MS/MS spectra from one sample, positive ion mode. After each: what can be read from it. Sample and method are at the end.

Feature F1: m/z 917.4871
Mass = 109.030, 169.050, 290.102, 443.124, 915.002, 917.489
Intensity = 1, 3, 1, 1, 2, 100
label = -, C8H9O4+, -, -, -, C47H74NaO16+ (precursor)
ID: Best ion formula, uncertain: C47H74NaO16+. This scan alone may not settle the call. (p = 0.82). RT 6.2 min.

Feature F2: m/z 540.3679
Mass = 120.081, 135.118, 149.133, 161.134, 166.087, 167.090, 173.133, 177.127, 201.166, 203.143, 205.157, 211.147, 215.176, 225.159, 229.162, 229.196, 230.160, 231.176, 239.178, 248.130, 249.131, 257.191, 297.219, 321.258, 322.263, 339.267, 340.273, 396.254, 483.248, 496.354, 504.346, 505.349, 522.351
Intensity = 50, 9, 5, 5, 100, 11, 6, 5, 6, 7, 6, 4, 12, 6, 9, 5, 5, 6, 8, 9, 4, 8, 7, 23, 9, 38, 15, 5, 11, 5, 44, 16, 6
label = C8H10N+ phenylalanine immonium, C10H15+, C11H17+, -, C9H12NO2+ from *NC(Cc1ccccc1)C(=O)O, -, C13H17+, C12H17O+, -, C14H19O+, -, C16H19+, -, -, -, C17H25+, -, -, -, -, -, C18H25O+, -, C24H33+, -, -, -, C25H34NO3+, -, -, -, -, -
ID: [M+H]+ of C33H49NO5, probably Phe-DCA, CC(CCC(=O)NC(Cc1ccccc1)C(=O)O)C1CCC2C3CCC4CC(O)CCC4(C)C3CC(O)C12C. Likely class: Steroids and steroid derivatives. (p = 0.71). RT 6.3 min.
Structure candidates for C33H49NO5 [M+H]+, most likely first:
  Phe-DCA, CC(CCC(=O)NC(Cc1ccccc1)C(=O)O)C1CCC2C3CCC4CC(O)CCC4(C)C3CC(O)C12C, p=71%
  Phenylalanine conjugated chenodeoxycholic acid, CC(CCC(=O)NC(Cc1ccccc1)C(=O)O)C1CCC2C3C(O)CC4CC(O)CCC4(C)C3CCC12C, p=4%
  something else, p=25%

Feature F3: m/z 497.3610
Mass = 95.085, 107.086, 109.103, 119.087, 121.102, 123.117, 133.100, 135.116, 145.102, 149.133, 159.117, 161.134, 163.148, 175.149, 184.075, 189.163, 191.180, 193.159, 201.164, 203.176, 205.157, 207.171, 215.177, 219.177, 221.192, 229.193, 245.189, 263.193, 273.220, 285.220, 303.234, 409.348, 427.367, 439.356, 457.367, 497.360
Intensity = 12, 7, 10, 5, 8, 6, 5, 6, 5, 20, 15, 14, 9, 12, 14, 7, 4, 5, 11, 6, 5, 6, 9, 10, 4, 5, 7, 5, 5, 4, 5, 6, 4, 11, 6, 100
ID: Low-mass fragments fit 163.148 C12H19+, 159.117 C12H15+, 149.133 C11H17+, 145.102 C11H13+, 123.117 C9H15+, 107.086 C8H11+. RT 6.4 min.

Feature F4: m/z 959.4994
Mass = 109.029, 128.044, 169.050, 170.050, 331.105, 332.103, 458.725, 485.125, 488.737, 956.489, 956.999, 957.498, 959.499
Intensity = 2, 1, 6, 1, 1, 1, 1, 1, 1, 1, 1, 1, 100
label = C6H5O2+, -, C8H9O4+, -, -, C19H17NaO4+•, -, -, -, -, -, -, C49H76NaO17+ (precursor)
ID: Best ion formula, uncertain: C49H76NaO17+. This scan alone may not settle the call. (p = 0.78). RT 6.6 min.

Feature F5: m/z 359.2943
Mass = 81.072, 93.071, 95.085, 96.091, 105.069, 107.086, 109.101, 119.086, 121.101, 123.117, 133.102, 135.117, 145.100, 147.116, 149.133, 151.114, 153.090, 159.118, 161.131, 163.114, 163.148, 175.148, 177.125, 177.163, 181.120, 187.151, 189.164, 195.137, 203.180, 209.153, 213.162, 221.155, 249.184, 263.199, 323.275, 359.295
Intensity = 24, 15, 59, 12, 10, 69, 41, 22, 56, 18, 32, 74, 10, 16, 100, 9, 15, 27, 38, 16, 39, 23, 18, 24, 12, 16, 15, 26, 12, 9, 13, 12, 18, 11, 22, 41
label = -, -, C7H11+, -, C8H9+, C8H11+, C8H13+, C9H11+, C9H13+, C9H15+, C10H13+, C10H15+, -, C11H15+, C11H17+, -, C9H13O2+, -, -, -, C12H19+, C13H19+, -, C13H21+, -, -, C14H21+, -, C15H23+, C13H21O2+, -, C14H21O2+, C16H25O2+, -, -, C24H39O2+ (precursor)
ID: Tentatively Lithocholic acid, CC(CCC(=O)O)C1CCC2C3CCC4CC(O)CCC4(C)C3CCC12C (C24H40O3, [M+H-H2O]+). (p = 0.59). RT 6.9 min.
Structure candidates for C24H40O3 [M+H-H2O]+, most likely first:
  Lithocholic acid, CC(CCC(=O)O)C1CCC2C3CCC4CC(O)CCC4(C)C3CCC12C, p=59%
  CC(CCC(=O)O)C1CCC2C3CCC4CCCC(O)C4(C)C3CCC12C, p=4%
  7alpha-Hydroxy-5beta-cholan-24-oic Acid, CC(CCC(=O)O)C1CCC2C3C(O)CC4CCCCC4(C)C3CCC12C, p=3%
  something else, p=34%

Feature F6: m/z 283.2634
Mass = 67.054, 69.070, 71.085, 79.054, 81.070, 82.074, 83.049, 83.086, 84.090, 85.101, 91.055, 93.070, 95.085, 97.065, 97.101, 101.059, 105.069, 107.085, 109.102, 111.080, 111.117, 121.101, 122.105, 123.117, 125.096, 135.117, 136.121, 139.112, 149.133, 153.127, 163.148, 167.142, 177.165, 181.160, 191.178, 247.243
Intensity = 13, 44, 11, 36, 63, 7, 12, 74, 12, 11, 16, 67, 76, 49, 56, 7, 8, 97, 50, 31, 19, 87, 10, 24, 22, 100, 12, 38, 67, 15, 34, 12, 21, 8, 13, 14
label = C5H7+, C5H9+, C5H11+, C6H7+, C6H9+, -, C5H7O+, C6H11+, -, C6H13+, C7H7+, C7H9+, C7H11+, C6H9O+, C7H13+, C5H9O2+, C8H9+, C8H11+, C8H13+, C7H11O+, C8H15+, C9H13+, -, C9H15+, C8H13O+, C10H15+, -, C9H15O+, C11H17+, C10H17O+, -, -, -, -, -, -
ID: Likely formula C18H34O2 ([M+H]+, ion C18H35O2+). (p = 0.86). RT 7.1 min.

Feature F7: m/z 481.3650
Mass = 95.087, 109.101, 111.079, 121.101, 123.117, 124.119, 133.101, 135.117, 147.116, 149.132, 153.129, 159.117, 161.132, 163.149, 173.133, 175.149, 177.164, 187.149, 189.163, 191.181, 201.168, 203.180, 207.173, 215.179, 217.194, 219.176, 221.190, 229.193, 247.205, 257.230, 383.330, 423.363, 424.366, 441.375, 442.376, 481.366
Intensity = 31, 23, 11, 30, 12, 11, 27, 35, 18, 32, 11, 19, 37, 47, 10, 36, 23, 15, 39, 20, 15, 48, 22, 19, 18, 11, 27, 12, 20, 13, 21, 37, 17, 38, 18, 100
label = -, C8H13+, -, C9H13+, C9H15+, -, C10H13+, C10H15+, C11H15+, C11H17+, -, C12H15+, C12H17+, C12H19+, C13H17+, C13H19+, C13H21+, C14H19+, -, -, -, C15H23+, -, C16H23+, -, -, C15H25O+, -, C17H27O+, -, C25H44NaO+, C30H47O+, -, -, -, C30H50NaO3+ (precursor)
ID: Likely formula C30H50O3 ([M+Na]+, ion C30H50NaO3+). (p = 0.86). RT 7.3 min.

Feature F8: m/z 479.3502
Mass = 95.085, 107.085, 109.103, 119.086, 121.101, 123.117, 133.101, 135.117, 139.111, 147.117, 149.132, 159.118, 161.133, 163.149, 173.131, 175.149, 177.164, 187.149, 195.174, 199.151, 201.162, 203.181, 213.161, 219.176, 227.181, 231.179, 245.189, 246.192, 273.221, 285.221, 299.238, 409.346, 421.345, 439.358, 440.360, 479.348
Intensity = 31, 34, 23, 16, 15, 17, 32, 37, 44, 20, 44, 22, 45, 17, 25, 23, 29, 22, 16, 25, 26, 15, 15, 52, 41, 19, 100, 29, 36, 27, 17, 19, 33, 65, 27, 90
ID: Low-mass fragments fit 147.117 C11H15+, 135.117 C10H15+, 133.101 C10H13+, 123.117 C9H15+, 121.101 C9H13+, 95.085 C7H11+. RT 7.5 min.

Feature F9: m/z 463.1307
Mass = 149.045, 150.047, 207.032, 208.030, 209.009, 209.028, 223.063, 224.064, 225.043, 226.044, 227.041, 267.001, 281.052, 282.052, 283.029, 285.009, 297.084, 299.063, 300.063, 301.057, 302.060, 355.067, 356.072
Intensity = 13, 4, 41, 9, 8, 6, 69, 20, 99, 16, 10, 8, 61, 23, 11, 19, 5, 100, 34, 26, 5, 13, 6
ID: Low-mass fragments fit 149.045 C5H9O5+. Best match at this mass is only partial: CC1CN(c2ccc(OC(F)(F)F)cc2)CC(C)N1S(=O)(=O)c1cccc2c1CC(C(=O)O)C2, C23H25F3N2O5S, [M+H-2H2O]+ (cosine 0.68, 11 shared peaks). RT 7.8 min.

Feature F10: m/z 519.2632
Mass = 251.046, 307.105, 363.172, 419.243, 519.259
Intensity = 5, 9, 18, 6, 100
label = -, -, C25H24NaO+, -, C32H36N2NaO3+ (precursor)
ID: Best ion formula, uncertain: C32H36N2NaO3+. This ion alone may not settle the call. (p = 0.74). RT 8.3 min.

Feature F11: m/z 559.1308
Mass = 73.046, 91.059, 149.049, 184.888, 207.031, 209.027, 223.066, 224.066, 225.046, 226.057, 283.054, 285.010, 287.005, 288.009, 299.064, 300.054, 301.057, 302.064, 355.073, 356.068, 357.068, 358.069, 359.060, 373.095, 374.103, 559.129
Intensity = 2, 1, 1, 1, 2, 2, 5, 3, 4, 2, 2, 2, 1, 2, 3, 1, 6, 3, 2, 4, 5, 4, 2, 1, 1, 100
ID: Likely siloxane background ion. This scan alone may not settle the call. (p = 0.91). RT 8.4 min.

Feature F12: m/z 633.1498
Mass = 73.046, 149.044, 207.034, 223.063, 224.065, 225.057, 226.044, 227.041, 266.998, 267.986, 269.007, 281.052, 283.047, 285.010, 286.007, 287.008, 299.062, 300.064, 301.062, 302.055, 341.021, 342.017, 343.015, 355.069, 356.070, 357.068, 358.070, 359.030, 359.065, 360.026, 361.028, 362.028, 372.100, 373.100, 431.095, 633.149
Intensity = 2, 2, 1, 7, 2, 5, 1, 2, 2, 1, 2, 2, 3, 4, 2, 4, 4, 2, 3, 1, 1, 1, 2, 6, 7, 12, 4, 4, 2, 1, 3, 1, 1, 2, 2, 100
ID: Low-mass fragments fit 149.044 C5H9O5+. RT 9.0 min.

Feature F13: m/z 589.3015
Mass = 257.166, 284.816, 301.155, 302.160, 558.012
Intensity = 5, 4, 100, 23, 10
label = C16H21N2O+, -, C17H21N2O3+, -, -
ID: [M+H]+ of C33H40N4O6; a weak lead is CCC1=C(C)C(=O)NC1=Cc1[nH]c(Cc2[nH]c(CC3=NC(=O)C(C)=C3CC)c(CCC(=O)O)c2C)c(C)c1CCC(=O)O or something close to it. (p = 0.50). RT 9.0 min.
Structure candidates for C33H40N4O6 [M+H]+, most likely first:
  CCC1=C(C)C(=Cc2[nH]c(Cc3[nH]c(C=C4NC(=O)C(CC)=C4C)c(C)c3CCC(=O)O)c(CCC(=O)O)c2C)NC1=O, p=25%
  CCC1=C(C)C(=Cc2[nH]c(Cc3[nH]c(C=C4NC(=O)C(C)=C4CC)c(C)c3CCC(=O)O)c(CCC(=O)O)c2C)NC1=O, p=20%
  CCC1=C(C)C(=O)N=C1Cc1[nH]c(Cc2[nH]c(CC3=NC(=O)C(C)=C3CC)c(C)c2CCC(=O)O)c(CCC(=O)O)c1C, p=6%
  CCC1=C(C)C(=O)NC1=Cc1[nH]c(Cc2[nH]c(CC3=NC(=O)C(C)=C3CC)c(CCC(=O)O)c2C)c(C)c1CCC(=O)O, p=4%
  something else, p=45%

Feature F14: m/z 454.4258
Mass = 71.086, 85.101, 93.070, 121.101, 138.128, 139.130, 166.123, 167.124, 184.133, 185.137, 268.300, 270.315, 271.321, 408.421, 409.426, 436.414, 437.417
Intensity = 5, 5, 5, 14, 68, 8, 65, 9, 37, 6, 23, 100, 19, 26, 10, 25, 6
label = C5H11+, C6H13+, C7H9+, C9H13+, C9H16N+, -, C10H16NO+, -, C10H18NO2+, -, C18H38N+, C18H40N+, -, C27H54NO+, -, C28H54NO2+, -
ID: [M+H]+ of C28H55NO3; a weak lead is 10-(octadecylamino)-10-oxodecanoic acid, CCCCCCCCCCCCCCCCCCNC(=O)CCCCCCCCC(=O)O or something close to it. Likely class: Fatty Acyls. (p = 0.69). RT 9.2 min.
Structure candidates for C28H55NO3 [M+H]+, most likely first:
  10-(octadecylamino)-10-oxodecanoic acid, CCCCCCCCCCCCCCCCCCNC(=O)CCCCCCCCC(=O)O, p=69%
  something else, p=31%

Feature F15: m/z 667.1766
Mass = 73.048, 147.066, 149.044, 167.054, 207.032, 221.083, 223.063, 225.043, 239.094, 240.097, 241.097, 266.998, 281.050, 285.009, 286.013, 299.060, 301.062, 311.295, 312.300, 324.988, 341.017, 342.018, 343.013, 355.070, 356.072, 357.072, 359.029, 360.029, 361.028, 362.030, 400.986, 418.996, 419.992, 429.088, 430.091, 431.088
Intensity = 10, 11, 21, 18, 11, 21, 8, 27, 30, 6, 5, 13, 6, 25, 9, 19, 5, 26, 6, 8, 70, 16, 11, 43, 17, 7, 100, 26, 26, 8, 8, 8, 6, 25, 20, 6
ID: Likely siloxane background ion. (p = 0.95). RT 9.5 min.

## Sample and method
Organism: Acinonyx jubatus
MS platform: maXis
Material: feces
Method: C18 UHPLC, maXis Q-TOF, positive mode
Extract: 50% methanol
Treatment: diet transition phase 3
Title: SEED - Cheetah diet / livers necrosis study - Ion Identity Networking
